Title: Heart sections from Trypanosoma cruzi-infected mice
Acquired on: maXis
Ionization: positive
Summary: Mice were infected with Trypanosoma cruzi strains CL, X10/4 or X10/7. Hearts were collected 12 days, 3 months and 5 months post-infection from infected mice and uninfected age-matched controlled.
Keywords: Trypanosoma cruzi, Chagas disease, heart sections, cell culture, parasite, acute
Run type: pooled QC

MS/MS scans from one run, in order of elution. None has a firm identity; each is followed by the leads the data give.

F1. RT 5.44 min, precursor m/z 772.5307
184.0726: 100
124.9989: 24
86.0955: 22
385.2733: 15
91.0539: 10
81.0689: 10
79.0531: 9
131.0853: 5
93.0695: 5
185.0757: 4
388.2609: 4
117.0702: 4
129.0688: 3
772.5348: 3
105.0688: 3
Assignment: Ion formula probably C45H75NO7P+. This ion alone may not settle the call. Confidence 0.56.
Fragment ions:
- 385.2733: C25H37O3+
- 131.0853: C10H11+
- 117.0702: C9H9+
- 93.0695: C7H9+
- 91.0539: C7H7+
- 86.0955: C5H12N+
- 81.0689: C6H9+
- 79.0531: C6H7+

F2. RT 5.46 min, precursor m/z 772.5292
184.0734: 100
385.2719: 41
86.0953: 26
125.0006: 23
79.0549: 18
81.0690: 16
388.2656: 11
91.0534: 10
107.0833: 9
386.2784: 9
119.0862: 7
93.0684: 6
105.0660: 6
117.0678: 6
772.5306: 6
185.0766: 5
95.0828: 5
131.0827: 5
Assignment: Ion formula probably C45H75NO7P+. This ion alone may not settle the call. Confidence 0.70.
Fragment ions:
- 772.5306: C45H75NO7P+ precursor
- 386.2784: C21H41NO3P+
- 93.0684: C7H9+
- 91.0534: C7H7+
- 86.0953: C5H12N+
- 81.0690: C6H9+
- 79.0549: C6H7+

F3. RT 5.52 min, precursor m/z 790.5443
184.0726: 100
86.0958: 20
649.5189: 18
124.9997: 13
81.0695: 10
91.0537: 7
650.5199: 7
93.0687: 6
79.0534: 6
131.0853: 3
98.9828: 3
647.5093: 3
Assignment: Ion formula probably C45H77NO8P+. Class: Glycerophospholipids. Confidence 0.86.
Fragment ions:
- 649.5189: C43H69O4+
- 93.0687: C7H9+
- 91.0537: C7H7+
- 86.0958: C5H12N+
- 81.0695: C6H9+
- 79.0534: C6H7+

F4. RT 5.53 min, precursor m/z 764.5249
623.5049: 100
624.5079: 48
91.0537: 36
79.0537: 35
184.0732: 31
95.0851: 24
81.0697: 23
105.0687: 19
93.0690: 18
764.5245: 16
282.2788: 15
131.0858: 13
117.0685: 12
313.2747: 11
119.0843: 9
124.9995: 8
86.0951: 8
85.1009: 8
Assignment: Composition C43H75NO8P+; not identified further. Class: Glycerophospholipids. Confidence 1.00.
Fragment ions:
- 764.5245: C43H75NO8P+ precursor
- 313.2747: C22H35N+•
- 282.2788: C18H36NO+
- 131.0858: C10H11+
- 119.0843: C9H11+
- 117.0685: C9H9+
- 105.0687: C8H9+
- 95.0851: C7H11+
- 93.0690: C7H9+
- 91.0537: C7H7+
- 86.0951: C5H12N+
- 85.1009: C6H13+
- 81.0697: C6H9+
- 79.0537: C6H7+

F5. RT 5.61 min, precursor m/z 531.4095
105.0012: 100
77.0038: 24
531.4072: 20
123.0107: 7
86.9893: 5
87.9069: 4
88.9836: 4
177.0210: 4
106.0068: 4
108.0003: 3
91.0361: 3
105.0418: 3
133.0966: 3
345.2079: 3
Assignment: Composition C30H59O5S+; not identified further. A better scan would help confirm this.

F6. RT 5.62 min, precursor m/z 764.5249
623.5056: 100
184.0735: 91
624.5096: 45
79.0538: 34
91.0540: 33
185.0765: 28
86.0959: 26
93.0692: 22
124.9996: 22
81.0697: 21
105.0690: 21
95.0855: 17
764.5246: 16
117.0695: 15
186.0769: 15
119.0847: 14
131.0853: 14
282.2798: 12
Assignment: Composition C43H75NO8P+; not identified further. Class: Glycerophospholipids. Confidence 0.95.
Fragment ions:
- 764.5246: C43H75NO8P+ precursor
- 131.0853: C10H11+
- 119.0847: C9H11+
- 117.0695: C9H9+
- 105.0690: C8H9+
- 95.0855: C7H11+
- 93.0692: C7H9+
- 91.0540: C7H7+
- 86.0959: C5H12N+
- 81.0697: C6H9+
- 79.0538: C6H7+

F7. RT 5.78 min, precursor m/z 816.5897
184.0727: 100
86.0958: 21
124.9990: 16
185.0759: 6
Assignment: Ion formula probably C46H84NNaO7P+. Class: Glycerophospholipids. Confidence 0.57.
Fragment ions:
- 86.0958: C5H12N+

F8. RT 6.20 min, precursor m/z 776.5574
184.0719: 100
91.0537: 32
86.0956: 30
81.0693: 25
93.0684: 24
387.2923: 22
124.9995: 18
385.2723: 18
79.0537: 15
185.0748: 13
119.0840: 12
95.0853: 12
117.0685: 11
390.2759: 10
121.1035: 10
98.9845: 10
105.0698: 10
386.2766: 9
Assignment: Ion formula probably C45H79NO7P+. Class: Glycerophospholipids. Confidence 0.85.
Fragment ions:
- 387.2923: C28H37N+•
- 385.2723: C25H37O3+
- 119.0840: C9H11+
- 117.0685: C9H9+
- 105.0698: C8H9+
- 98.9845: H4O4P+
- 95.0853: C7H11+
- 93.0684: C7H9+
- 91.0537: C7H7+
- 86.0956: C5H12N+
- 81.0693: C6H9+
- 79.0537: C6H7+

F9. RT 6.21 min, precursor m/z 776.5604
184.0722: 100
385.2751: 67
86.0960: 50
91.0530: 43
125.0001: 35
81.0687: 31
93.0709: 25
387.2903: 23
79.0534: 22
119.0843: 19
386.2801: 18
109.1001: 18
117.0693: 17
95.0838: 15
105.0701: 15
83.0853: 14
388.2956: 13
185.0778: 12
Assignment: Ion formula probably C45H79NO7P+. Class: Glycerophospholipids. Confidence 0.85.
Fragment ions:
- 385.2751: C28H35N+•
- 119.0843: C9H11+
- 117.0693: C9H9+
- 109.1001: C8H13+
- 105.0701: C8H9+
- 95.0838: C7H11+
- 91.0530: C7H7+
- 86.0960: C5H12N+
- 83.0853: C6H11+
- 81.0687: C6H9+
- 79.0534: C6H7+

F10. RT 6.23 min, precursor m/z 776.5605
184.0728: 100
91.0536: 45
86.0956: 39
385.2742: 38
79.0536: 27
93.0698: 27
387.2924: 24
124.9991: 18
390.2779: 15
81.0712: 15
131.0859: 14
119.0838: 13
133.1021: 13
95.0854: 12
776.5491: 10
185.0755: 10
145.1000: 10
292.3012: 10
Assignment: Ion formula probably C45H79NO7P+. Class: Glycerophospholipids. Confidence 0.85.
Fragment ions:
- 776.5491: C45H79NO7P+ precursor
- 390.2779: C27H36NO+
- 387.2924: C28H37N+•
- 145.1000: C11H13+
- 131.0859: C10H11+
- 119.0838: C9H11+
- 95.0854: C7H11+
- 93.0698: C7H9+
- 91.0536: C7H7+
- 86.0956: C5H12N+
- 79.0536: C6H7+

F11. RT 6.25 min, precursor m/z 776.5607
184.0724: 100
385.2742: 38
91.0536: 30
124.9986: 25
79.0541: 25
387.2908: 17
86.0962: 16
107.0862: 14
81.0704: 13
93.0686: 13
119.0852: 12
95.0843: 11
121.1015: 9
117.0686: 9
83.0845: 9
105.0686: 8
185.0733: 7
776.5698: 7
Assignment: Ion formula probably C45H79NO7P+. Class: Glycerophospholipids. Confidence 0.85.
Fragment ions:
- 387.2908: C28H37N+•
- 121.1015: C9H13+
- 119.0852: C9H11+
- 117.0686: C9H9+
- 107.0862: C8H11+
- 105.0686: C8H9+
- 95.0843: C7H11+
- 93.0686: C7H9+
- 91.0536: C7H7+
- 86.0962: C5H12N+
- 83.0845: C6H11+
- 81.0704: C6H9+
- 79.0541: C6H7+

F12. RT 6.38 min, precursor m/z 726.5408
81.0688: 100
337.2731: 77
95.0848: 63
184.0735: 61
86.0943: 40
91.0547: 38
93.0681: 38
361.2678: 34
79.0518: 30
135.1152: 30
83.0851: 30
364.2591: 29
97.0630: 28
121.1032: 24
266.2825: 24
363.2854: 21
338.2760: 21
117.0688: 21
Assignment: Ion formula probably C41H77NO7P+. A better scan would help confirm this. Confidence 0.72.
Fragment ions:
- 363.2854: C23H39O3+
- 337.2731: C21H37O3+
- 266.2825: C18H36N+
- 135.1152: C10H15+
- 117.0688: C9H9+
- 95.0848: C7H11+
- 91.0547: C7H7+
- 83.0851: C6H11+
- 81.0688: C6H9+

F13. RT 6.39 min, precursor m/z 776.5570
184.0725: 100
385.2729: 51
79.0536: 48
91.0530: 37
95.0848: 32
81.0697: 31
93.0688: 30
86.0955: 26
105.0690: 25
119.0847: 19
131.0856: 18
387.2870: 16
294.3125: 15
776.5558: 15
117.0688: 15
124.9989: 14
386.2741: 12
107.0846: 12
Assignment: Ion formula probably C45H79NO7P+. Class: Glycerophospholipids. Confidence 0.85.
Fragment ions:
- 776.5558: C45H79NO7P+ precursor
- 387.2870: C25H39O3+
- 385.2729: C25H37O3+
- 294.3125: C20H40N+
- 131.0856: C10H11+
- 119.0847: C9H11+
- 117.0688: C9H9+
- 107.0846: C8H11+
- 105.0690: C8H9+
- 95.0848: C7H11+
- 93.0688: C7H9+
- 91.0530: C7H7+
- 86.0955: C5H12N+
- 81.0697: C6H9+
- 79.0536: C6H7+

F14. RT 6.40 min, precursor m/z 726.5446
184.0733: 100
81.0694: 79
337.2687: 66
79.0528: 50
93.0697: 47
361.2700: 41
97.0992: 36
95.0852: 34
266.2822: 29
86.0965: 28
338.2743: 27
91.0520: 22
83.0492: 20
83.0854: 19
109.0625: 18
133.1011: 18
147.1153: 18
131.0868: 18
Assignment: Ion formula probably C41H77NO7P+. A better scan would help confirm this. Confidence 0.72.
Fragment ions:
- 361.2700: C23H37O3+
- 266.2822: C18H36N+
- 147.1153: C11H15+
- 133.1011: C10H13+
- 95.0852: C7H11+
- 93.0697: C7H9+
- 86.0965: C5H12N+
- 83.0854: C6H11+
- 83.0492: C5H7O+
- 81.0694: C6H9+
- 79.0528: C6H7+

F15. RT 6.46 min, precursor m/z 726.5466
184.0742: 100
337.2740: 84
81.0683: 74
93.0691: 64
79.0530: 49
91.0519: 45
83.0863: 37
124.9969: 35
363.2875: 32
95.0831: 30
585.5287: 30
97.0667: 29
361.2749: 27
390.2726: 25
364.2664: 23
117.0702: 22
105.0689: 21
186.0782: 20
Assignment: Ion formula probably C41H77NO7P+. Class: Glycerophospholipids. A better scan would help confirm this. Confidence 0.87.
Fragment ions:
- 390.2726: C20H41NO4P+
- 363.2875: C23H39O3+
- 361.2749: C26H35N+•
- 117.0702: C9H9+
- 105.0689: C8H9+
- 93.0691: C7H9+
- 83.0863: C6H11+
- 81.0683: C6H9+
- 79.0530: C6H7+

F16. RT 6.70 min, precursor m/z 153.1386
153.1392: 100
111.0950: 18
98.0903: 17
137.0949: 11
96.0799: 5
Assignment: Ion formula probably C9H17N2+.

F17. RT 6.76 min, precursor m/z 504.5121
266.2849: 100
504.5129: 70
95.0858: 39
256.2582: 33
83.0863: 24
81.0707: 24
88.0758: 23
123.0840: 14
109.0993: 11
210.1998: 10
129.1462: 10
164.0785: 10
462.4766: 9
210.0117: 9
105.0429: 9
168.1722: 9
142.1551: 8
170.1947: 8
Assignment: Ion formula probably C34H66NO+.

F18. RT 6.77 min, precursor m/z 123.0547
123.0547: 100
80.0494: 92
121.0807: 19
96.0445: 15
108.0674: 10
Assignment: [M+H]+ of C6H6N2O; a weak lead is Isonicotinamide, NC(=O)c1ccncc1 or something close to it. Confidence 0.52.
Fragment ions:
- 123.0547: C6H7N2O+ precursor
- 96.0445: C5H6NO+ (loss of HCN)
- 80.0494: C5H6N+ (loss of HNCO)
Structure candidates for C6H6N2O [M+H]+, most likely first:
- 30% Nicotinamide, NC(=O)c1cccnc1
- 27% Isonicotinamide, NC(=O)c1ccncc1
- 43% something else

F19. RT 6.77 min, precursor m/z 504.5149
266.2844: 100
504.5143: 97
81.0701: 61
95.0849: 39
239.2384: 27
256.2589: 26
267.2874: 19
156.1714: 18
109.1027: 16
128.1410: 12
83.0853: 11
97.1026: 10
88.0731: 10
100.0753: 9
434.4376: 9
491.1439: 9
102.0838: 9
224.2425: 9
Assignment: Ion formula probably C34H66NO+. Confidence 0.58.
Fragment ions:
- 504.5143: C34H66NO+ precursor
- 266.2844: C18H36N+
- 100.0753: C5H10NO+
- 95.0849: C7H11+
- 83.0853: C6H11+
- 81.0701: C6H9+
Structure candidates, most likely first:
- 30% N-[(E,2S,3R)-3-hydroxyoctadec-4-en-2-yl]hexadecanamide, CCCCCCCCCCCCCC=CC(O)C(C)NC(=O)CCCCCCCCCCCCCCC as [M+H-H2O]+
- 11% N-[(9Z,12Z)-octadeca-9,12-dienyl]hexadecanamide, CCCCCC=CCC=CCCCCCCCCNC(=O)CCCCCCCCCCCCCCC as [M+H]+
- 59% something else

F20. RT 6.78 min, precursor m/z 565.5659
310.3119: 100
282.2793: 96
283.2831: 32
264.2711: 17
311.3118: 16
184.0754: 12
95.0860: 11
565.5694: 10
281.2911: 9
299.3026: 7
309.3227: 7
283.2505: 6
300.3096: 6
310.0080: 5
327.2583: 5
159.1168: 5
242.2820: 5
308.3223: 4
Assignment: Composition C36H73N2O2+; not identified further. A better scan would help confirm this.

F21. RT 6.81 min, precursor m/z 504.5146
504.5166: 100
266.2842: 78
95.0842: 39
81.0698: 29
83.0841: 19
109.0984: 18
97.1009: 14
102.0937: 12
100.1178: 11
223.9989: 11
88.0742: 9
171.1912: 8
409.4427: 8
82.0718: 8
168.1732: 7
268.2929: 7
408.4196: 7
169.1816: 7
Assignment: Ranked ion formulas (unconfirmed): C34H66NO+ (62% of fragment height). Under C34H66NO+: peaks explained: 408.4196 C27H54NO+, 266.2842 C18H36N+, 168.1732 C11H22N+, 97.1009 C7H13+, 95.0842 C7H11+, 88.0742 C4H10NO+, 83.0841 C6H11+, 81.0698 C6H9+.

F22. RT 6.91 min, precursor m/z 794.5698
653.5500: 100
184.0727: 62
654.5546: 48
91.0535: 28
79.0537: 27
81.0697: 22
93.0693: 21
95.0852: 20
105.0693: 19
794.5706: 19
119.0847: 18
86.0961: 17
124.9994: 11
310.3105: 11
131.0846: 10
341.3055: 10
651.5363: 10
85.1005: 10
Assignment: Composition C45H81NO8P+; not identified further. Class: Glycerophospholipids. A better scan would help confirm this. Confidence 0.97.
Fragment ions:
- 794.5706: C45H81NO8P+ precursor
- 653.5500: C43H73O4+
- 310.3105: C20H40NO+
- 131.0846: C10H11+
- 119.0847: C9H11+
- 105.0693: C8H9+
- 95.0852: C7H11+
- 93.0693: C7H9+
- 91.0535: C7H7+
- 86.0961: C5H12N+
- 85.1005: C6H13+
- 81.0697: C6H9+
- 79.0537: C6H7+

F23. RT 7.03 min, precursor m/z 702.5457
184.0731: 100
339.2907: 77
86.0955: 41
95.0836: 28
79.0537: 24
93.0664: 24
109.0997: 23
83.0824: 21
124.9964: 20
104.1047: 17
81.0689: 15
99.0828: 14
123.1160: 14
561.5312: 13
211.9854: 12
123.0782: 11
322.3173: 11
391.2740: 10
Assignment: Ion formula probably C39H77NO7P+. Class: Glycerophospholipids. Confidence 0.79.
Fragment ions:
- 561.5312: C34H74O3P+
- 339.2907: C24H37N+•
- 123.1160: C9H15+
- 109.0997: C8H13+
- 86.0955: C5H12N+
- 81.0689: C6H9+
- 79.0537: C6H7+

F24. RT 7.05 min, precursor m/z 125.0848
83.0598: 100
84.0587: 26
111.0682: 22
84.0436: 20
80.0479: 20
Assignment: Unassigned.

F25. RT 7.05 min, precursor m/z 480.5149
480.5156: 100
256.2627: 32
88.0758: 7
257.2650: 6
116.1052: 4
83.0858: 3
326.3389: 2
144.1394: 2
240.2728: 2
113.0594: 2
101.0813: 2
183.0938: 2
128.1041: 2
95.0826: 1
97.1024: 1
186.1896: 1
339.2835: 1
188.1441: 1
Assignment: Ranked ion formulas (unconfirmed): C32H66NO+ (41% of fragment height). The first would be C32H65NO as [M+H]+. Under C32H66NO+: fragment formulas: 326.3389 C21H44NO+, 256.2627 C16H34NO+, 116.1052 C6H14NO+, 88.0758 C4H10NO+, 83.0858 C6H11+.
